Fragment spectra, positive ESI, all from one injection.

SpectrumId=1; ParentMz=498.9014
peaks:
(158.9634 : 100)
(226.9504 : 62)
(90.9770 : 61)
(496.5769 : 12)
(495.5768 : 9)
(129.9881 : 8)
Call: Reads as salt cluster ion (C7H3O10F6Na6+). Estimated probability 0.96. Retention 10.8 min.

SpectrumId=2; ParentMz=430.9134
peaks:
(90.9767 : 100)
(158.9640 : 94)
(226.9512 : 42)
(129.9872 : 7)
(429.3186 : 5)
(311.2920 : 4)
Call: Reads as salt cluster ion (C6H6O12Na7+). Estimated probability 0.84. Retention 11.2 min.

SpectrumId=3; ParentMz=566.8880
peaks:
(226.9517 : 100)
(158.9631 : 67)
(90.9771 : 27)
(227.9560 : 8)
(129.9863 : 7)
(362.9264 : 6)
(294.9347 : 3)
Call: Reads as inorganic or metal-containing ion. Estimated probability 0.80. Retention 10.8 min.

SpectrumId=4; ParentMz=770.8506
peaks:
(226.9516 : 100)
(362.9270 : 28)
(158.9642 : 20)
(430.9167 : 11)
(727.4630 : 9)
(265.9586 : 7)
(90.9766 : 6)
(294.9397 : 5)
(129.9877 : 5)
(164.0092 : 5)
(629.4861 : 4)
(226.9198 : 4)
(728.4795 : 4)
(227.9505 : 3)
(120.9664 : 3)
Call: Reads as salt cluster ion (C11H7O18F6Na10+). A better scan would help confirm this. Estimated probability 0.88. Retention 11.2 min.

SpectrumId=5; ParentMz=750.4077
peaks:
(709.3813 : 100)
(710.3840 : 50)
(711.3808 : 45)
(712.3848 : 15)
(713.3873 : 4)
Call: No formula scored well. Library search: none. Retention 10.8 min.

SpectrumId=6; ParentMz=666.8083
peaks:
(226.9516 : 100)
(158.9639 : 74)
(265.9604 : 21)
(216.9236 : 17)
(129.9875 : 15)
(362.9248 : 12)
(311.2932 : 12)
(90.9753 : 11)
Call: Reads as inorganic or metal-containing ion. Estimated probability 0.80. Retention 11.2 min.

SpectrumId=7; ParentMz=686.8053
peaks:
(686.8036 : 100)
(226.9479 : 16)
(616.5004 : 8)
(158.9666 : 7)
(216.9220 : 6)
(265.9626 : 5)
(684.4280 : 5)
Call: Reads as inorganic or metal-containing ion. Estimated probability 0.80. Retention 11.6 min.

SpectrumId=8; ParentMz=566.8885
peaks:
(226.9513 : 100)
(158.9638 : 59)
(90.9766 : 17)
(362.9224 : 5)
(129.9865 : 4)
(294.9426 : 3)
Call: Reads as inorganic or metal-containing ion. Estimated probability 0.80. Retention 11.3 min.

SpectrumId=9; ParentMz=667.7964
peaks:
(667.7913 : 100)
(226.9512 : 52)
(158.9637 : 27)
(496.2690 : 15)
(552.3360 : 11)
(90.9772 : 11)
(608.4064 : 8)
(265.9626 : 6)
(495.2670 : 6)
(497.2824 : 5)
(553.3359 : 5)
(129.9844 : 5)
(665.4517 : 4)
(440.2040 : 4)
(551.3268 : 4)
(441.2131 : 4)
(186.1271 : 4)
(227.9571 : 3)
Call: Reads as inorganic or metal-containing ion. Estimated probability 0.80. Retention 11.3 min.

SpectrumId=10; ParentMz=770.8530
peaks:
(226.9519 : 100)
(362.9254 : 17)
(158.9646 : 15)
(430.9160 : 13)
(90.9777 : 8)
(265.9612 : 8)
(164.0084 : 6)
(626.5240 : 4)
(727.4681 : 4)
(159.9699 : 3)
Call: Reads as salt cluster ion (C11H7O18F6Na10+). A better scan would help confirm this. Estimated probability 0.88. Retention 11.7 min.

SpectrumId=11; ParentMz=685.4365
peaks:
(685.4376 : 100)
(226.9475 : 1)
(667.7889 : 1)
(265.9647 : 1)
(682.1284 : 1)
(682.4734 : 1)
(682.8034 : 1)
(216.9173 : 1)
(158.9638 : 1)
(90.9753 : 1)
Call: Composition C42H63NaO4P+; not identified further. Another ion of the same compound would help confirm this. Retention 11.3 min.

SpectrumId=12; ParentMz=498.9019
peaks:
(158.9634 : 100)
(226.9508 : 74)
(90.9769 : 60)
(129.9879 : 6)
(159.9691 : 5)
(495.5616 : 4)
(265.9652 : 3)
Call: Reads as salt cluster ion (C7H3O10F6Na6+). Estimated probability 0.96. Retention 11.3 min.

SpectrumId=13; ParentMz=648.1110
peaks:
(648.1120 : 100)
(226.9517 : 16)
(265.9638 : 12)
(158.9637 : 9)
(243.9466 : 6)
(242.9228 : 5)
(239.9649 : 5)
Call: Reads as inorganic or metal-containing ion. Estimated probability 0.80. Retention 10.9 min.

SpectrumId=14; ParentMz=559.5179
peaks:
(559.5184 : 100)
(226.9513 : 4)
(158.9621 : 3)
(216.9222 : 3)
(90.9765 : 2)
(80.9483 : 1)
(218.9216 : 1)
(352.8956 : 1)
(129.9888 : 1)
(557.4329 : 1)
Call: Reads as inorganic or metal-containing ion. Estimated probability 0.80. Retention 11.4 min.

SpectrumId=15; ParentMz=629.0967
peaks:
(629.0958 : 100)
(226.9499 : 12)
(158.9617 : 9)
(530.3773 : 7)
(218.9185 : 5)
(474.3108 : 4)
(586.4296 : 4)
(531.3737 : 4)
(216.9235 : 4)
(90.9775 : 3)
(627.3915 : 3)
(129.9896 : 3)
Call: Reads as inorganic or metal-containing ion. Estimated probability 0.80. Retention 10.7 min.

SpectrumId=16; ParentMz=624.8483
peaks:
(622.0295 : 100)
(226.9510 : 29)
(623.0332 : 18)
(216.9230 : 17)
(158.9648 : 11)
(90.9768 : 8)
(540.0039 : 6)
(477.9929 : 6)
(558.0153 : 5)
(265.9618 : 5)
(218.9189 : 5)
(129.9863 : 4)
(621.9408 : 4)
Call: Reads as inorganic or metal-containing ion. A better scan would help confirm this. Estimated probability 0.78. Retention 11.2 min.

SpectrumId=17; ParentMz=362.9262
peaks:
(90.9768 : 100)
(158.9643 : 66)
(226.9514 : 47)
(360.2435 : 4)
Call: Reads as inorganic or metal-containing ion. Estimated probability 0.80. Retention 11.3 min.

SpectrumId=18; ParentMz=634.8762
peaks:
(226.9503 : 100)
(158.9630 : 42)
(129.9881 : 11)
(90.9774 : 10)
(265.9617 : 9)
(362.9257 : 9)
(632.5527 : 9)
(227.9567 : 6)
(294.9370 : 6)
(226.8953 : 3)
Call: Reads as inorganic or metal-containing ion. Estimated probability 0.80. Retention 10.9 min.

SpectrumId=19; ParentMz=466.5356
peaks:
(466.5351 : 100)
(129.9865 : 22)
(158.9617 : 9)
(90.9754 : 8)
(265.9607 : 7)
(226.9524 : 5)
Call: Reads as inorganic or metal-containing ion. Estimated probability 0.80. Retention 10.7 min.

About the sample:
Sample origin: Mus musculus
Mass spectrometer: impact
Study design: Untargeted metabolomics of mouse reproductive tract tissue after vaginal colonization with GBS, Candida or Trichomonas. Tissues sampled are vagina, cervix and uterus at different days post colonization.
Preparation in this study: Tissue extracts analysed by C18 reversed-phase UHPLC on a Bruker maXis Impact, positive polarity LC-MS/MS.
Treatment: Candida colonization
Material: vagina
Method: C18 RP-UHPLC positive maXis Impact
